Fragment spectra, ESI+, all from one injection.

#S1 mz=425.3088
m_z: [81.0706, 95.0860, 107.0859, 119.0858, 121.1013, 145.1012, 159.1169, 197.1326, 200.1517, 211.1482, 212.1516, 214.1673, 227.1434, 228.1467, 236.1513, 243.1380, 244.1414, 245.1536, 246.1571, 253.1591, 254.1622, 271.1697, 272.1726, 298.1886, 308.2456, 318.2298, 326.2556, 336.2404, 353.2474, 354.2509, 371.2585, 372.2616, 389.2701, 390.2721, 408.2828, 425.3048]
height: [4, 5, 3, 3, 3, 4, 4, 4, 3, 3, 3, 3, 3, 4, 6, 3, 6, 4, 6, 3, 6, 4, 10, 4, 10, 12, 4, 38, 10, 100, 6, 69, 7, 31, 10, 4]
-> The ion is C24H42NO5+. What was isolated is the M+1 isotope of that ion. tR 411 s.

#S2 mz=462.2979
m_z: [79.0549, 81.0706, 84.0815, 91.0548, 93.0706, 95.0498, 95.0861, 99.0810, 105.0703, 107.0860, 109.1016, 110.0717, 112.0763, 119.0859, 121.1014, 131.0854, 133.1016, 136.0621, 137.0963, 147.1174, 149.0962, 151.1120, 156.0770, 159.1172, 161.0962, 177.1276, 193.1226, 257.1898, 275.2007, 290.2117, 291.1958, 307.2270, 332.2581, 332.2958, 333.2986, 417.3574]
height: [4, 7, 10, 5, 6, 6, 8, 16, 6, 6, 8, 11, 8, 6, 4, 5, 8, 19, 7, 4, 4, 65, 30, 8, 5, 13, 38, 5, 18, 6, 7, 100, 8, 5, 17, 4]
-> Small ions: 159.1172 C12H15+, 156.0770 C6H10N3O2+, 136.0621 C5H6N5+, 133.1016 C10H13+, 119.0859 C9H11+, 112.0763 C6H10NO+, 109.1016 C8H13+, 107.0860 C8H11+, 105.0703 C8H9+, 99.0810 C6H11O+, 95.0861 C7H11+, 95.0498 C6H7O+, 93.0706 C7H9+, 91.0548 C7H7+, 84.0815 C5H10N+, 81.0706 C6H9+. tR 417 s.

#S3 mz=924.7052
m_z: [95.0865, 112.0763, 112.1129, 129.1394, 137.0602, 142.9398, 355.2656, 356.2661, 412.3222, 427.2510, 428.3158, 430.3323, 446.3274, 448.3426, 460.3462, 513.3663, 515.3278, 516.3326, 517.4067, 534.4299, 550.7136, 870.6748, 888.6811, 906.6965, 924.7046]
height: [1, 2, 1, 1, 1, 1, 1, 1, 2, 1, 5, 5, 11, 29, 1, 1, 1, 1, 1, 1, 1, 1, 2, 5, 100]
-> Mass differences fit H2O to 906.6965. Small ions: 112.0763 C6H10NO+. tR 418 s.

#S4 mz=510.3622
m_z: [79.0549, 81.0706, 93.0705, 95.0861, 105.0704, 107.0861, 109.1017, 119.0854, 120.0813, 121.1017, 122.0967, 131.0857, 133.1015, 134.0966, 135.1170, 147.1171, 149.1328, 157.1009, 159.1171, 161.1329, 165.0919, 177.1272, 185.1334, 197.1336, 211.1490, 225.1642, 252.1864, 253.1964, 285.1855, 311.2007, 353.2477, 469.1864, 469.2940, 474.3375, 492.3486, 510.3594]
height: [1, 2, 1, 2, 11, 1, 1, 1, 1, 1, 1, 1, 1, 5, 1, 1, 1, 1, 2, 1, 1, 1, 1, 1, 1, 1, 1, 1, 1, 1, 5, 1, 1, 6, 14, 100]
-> Small ions: 165.0919 C10H13O2+, 161.1329 C12H17+, 159.1171 C12H15+, 157.1009 C12H13+, 147.1171 C11H15+, 135.1170 C10H15+, 134.0966 C9H12N+, 133.1015 C10H13+, 131.0857 C10H11+, 122.0967 C8H12N+, 121.1017 C9H13+, 120.0813 C8H10N+, 119.0854 C9H11+, 109.1017 C8H13+, 107.0861 C8H11+, 105.0704 C8H9+, 95.0861 C7H11+, 93.0705 C7H9+, 81.0706 C6H9+, 79.0549 C6H7+. tR 420 s.

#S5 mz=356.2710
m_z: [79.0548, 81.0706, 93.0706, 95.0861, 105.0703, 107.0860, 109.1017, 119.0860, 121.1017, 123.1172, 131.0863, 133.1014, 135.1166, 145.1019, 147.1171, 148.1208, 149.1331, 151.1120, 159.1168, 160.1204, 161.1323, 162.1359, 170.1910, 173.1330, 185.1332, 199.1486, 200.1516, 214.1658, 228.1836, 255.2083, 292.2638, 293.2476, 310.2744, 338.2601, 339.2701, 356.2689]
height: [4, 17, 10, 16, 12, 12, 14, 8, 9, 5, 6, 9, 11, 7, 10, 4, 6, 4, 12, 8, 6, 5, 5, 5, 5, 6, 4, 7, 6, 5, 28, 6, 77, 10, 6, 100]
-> Candidate ion formulas, none certain: C20H39NO2P+, score 0.17. Mass differences fit H2O to 338.2601. Small ions: 173.1330 C13H17+, 170.1910 C11H24N+, 161.1323 C12H17+, 159.1168 C12H15+, 151.1120 C10H15O+, 149.1331 C11H17+, 147.1171 C11H15+, 145.1019 C11H13+, 135.1166 C10H15+, 133.1014 C10H13+, 131.0863 C10H11+, 123.1172 C9H15+, 121.1017 C9H13+, 119.0860 C9H11+, 109.1017 C8H13+, 107.0860 C8H11+, 105.0703 C8H9+, 95.0861 C7H11+, 93.0706 C7H9+, 81.0706 C6H9+, 79.0548 C6H7+. tR 421 s.

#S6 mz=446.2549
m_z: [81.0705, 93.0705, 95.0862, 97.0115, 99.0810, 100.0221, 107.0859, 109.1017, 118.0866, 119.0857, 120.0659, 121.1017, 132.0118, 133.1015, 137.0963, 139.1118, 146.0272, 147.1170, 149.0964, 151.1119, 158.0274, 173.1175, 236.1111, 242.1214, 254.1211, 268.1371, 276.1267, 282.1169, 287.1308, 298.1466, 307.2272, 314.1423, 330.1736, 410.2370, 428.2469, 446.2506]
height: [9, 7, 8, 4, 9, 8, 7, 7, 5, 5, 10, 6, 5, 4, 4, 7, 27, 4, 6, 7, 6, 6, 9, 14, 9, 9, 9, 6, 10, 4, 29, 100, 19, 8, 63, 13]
ann: ["C6H9+", "C7H9+", "C7H11+", "C5H5S+", "C6H11O+", "C4H6NS+", "C8H11+", "C8H13+", "C5H12NO2+", "C9H11+", "C4H10NO3+", "C9H13+", "C4H6NO2S+", "C10H13+", "C9H13O+", "C9H15O+", "C5H8NO2S+", "C11H15+", "C10H13O+", "C10H15O+", "C6H8NO2S+", "C9H17O3+", "C13H18NOS+", "C12H20NO2S+", "C13H20NO2S+ loss of C9H20O4", "C14H22NO2S+ loss of C8H18O4", "C12H22NO4S+ loss of C10H18O2", null, "C14H23O4S+ loss of C8H17NO2", "C15H24NO3S+ loss of C7H16O3", "C19H31O3+ loss of C3H9NO3S", "C15H24NO4S+ loss of C7H16O2", "C16H28NO4S+ loss of C6H12O2", "C22H36NO4S+ loss of 2 H2O", "C22H38NO5S+ loss of H2O", null]
-> C22H40NO6S+; most likely C22H39NO6S as [M+H]+. No structure assigned. tR 423 s.

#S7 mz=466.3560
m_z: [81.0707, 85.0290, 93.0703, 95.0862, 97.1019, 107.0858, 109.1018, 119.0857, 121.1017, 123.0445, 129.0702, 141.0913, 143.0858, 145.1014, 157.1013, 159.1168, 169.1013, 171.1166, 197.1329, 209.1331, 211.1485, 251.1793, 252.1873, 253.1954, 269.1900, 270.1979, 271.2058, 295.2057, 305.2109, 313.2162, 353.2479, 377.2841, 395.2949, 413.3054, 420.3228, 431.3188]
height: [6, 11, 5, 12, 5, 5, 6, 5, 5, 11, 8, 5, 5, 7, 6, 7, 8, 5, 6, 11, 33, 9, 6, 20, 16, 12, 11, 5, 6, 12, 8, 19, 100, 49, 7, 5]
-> Small ions: 169.1013 C13H13+, 159.1168 C12H15+, 157.1013 C12H13+, 145.1014 C11H13+, 129.0702 C10H9+, 123.0445 C7H7O2+, 121.1017 C9H13+, 109.1018 C8H13+, 107.0858 C8H11+, 97.1019 C7H13+, 95.0862 C7H11+, 85.0290 C4H5O2+, 81.0707 C6H9+. tR 425 s.

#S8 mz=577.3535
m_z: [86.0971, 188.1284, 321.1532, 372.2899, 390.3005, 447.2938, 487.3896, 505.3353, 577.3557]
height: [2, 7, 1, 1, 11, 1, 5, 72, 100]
ann: [null, null, null, null, null, null, null, "C24H50NaO9+ loss of C3H4O2", "precursor"]
-> Best ion formula, uncertain: C27H54NaO11+. This ion alone may not settle the call. tR 425 s.

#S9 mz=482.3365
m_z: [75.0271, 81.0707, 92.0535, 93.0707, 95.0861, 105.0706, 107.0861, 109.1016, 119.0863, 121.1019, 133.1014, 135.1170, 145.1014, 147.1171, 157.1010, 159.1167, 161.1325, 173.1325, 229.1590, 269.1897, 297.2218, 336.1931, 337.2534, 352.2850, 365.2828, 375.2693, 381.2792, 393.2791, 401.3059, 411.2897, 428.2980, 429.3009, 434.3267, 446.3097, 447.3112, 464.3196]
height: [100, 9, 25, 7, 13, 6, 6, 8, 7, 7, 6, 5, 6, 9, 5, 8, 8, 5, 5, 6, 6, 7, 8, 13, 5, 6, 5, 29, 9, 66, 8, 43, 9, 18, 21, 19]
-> Small ions: 173.1325 C13H17+, 161.1325 C12H17+, 159.1167 C12H15+, 157.1010 C12H13+, 147.1171 C11H15+, 145.1014 C11H13+, 135.1170 C10H15+, 133.1014 C10H13+, 121.1019 C9H13+, 119.0863 C9H11+, 109.1016 C8H13+, 107.0861 C8H11+, 105.0706 C8H9+, 95.0861 C7H11+, 93.0707 C7H9+, 81.0707 C6H9+. tR 429 s.

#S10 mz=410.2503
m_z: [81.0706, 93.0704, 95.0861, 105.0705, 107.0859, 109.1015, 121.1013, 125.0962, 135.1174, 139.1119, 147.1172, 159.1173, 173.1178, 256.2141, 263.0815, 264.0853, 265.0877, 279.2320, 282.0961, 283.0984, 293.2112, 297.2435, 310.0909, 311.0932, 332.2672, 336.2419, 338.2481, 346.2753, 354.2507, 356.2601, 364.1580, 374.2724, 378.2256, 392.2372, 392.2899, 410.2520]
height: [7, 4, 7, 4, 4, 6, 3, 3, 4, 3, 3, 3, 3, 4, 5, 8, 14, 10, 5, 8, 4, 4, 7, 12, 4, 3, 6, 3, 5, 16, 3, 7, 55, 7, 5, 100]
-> Mass differences fit CH4O to 378.2256. Small ions: 173.1178 C9H17O3+, 159.1173 C12H15+, 147.1172 C11H15+, 135.1174 C10H15+, 121.1013 C9H13+, 109.1015 C8H13+, 107.0859 C8H11+, 105.0705 C8H9+, 95.0861 C7H11+, 93.0704 C7H9+, 81.0706 C6H9+. tR 435 s.

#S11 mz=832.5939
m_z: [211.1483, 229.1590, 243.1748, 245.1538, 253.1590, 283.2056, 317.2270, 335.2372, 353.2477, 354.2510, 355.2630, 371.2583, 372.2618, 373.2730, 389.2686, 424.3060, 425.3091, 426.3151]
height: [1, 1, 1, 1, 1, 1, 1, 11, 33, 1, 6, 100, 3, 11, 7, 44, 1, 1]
ann: [null, null, null, null, null, null, null, "C24H31O+", "C24H33O2+", null, "C24H35O2+", "C24H35O3+", null, "C24H37O3+", "C24H37O4+", "C24H42NO5+", null, null]
-> Best ion formula, uncertain: C48H82NO10+. tR 437 s.

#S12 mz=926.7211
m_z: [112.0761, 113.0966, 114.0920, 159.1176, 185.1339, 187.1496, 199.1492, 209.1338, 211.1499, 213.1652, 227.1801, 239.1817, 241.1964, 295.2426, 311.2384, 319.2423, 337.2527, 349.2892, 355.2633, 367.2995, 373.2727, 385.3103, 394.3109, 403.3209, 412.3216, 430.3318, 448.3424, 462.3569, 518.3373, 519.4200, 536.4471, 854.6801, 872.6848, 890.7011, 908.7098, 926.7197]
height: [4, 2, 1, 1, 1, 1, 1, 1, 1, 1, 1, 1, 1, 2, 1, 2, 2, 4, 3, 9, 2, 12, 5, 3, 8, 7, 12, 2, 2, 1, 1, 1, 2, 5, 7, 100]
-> Mass differences fit H2O to 908.7098, 2 H2O to 890.7011. Small ions: 159.1176 C12H15+, 114.0920 C6H12NO+, 113.0966 C7H13O+, 112.0761 C6H10NO+. tR 439 s.

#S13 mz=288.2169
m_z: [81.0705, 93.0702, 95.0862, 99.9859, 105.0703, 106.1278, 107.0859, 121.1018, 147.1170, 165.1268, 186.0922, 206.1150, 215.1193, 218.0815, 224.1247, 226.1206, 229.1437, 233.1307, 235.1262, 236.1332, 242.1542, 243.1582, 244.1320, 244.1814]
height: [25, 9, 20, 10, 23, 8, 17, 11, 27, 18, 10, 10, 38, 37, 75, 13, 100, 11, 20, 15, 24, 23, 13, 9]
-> Best ion formula, uncertain: C15H30NO4+. tR 442 s.

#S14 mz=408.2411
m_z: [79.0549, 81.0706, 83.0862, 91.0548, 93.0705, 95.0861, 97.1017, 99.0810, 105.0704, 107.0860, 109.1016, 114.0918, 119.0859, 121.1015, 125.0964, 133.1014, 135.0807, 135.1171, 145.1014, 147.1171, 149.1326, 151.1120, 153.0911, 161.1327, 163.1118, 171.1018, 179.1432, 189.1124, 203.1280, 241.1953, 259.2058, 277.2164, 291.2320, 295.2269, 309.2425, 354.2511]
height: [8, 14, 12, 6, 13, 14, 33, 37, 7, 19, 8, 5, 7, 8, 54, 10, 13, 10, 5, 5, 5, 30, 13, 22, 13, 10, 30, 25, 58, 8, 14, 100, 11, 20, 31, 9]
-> Candidate ion formulas, none certain: C19H38NO6S+, score 0.77. Under C19H38NO6S+: fragments: 309.2425 C19H33O3+, 295.2269 C18H31O3+, 277.2164 C18H29O2+, 259.2058 C18H27O+, 241.1953 C18H25+, 203.1280 C10H19O4+, 189.1124 C9H17O4+, 179.1432 C12H19O+, 171.1018 C9H15O3+, 163.1118 C11H15O+, 161.1327 C12H17+, 153.0911 C9H13O2+, 151.1120 C10H15O+, 149.1326 C11H17+, 147.1171 C11H15+, 145.1014 C11H13+, 135.1171 C10H15+, 135.0807 C9H11O+, 133.1014 C10H13+, 125.0964 C8H13O+, 121.1015 C9H13+, 119.0859 C9H11+, 114.0918 C6H12NO+, 109.1016 C8H13+, 107.0860 C8H11+, 105.0704 C8H9+, 99.0810 C6H11O+, 97.1017 C7H13+, 95.0861 C7H11+, 93.0705 C7H9+, 91.0548 C7H7+, 83.0862 C6H11+, 81.0706 C6H9+, 79.0549 C6H7+. tR 448 s.

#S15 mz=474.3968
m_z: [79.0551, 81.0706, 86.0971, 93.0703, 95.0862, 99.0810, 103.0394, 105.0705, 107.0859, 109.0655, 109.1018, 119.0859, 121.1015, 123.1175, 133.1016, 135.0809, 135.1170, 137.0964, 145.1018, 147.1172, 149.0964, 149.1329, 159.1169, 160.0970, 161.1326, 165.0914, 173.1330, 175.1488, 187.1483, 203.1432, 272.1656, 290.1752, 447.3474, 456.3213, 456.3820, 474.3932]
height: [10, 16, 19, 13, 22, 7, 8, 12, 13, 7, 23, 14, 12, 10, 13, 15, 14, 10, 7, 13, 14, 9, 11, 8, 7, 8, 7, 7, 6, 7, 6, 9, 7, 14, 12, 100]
ann: ["C6H7+", "C6H9+", "C5H12N+", "C7H9+", "C7H11+", "C6H11O+", "C4H7O3+", "C8H9+", "C8H11+", "C7H9O+", "C8H13+", "C9H11+", "C9H13+", "C9H15+", "C10H13+", "C9H11O+", "C10H15+", "C9H13O+", "C11H13+", "C11H15+", "C10H13O+", "C11H17+", "C12H15+", "C7H14NO3+", "C12H17+", "C10H13O2+", "C13H17+", "C13H19+", "C14H19+", "C14H19O+", null, "C17H24NO3+ loss of C13H28", null, null, null, "precursor"]
-> Best ion formula, uncertain: C30H52NO3+. tR 449 s.

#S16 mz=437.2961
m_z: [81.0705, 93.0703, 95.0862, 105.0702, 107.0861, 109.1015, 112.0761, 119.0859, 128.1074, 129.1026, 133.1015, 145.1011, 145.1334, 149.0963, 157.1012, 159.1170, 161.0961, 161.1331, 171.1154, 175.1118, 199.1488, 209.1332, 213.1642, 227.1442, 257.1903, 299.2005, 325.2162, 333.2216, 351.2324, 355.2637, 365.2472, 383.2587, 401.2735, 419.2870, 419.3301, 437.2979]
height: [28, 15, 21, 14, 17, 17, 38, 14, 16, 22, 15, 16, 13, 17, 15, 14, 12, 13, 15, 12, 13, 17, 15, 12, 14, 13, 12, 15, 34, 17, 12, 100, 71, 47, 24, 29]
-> Mass differences fit H2O to 419.2870. Small ions: 161.1331 C12H17+, 159.1170 C12H15+, 157.1012 C12H13+, 145.1011 C11H13+, 133.1015 C10H13+, 129.1026 C6H13N2O+, 128.1074 C7H14NO+, 119.0859 C9H11+, 112.0761 C6H10NO+, 109.1015 C8H13+, 107.0861 C8H11+, 105.0702 C8H9+, 95.0862 C7H11+, 93.0703 C7H9+, 81.0705 C6H9+. tR 450 s.

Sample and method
Source: Mus musculus
Mass spectrometer: Q Exactive
Study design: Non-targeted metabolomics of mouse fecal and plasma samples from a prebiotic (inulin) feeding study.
Preparation in this study: Extraction with Phree phospholipid removal kit; LC-MS/MS on Q Exactive.
Extract: Phree phospholipid removal kit
Material: feces
Treatment: inulin prebiotic
Title: Plasma and Fecal Samples
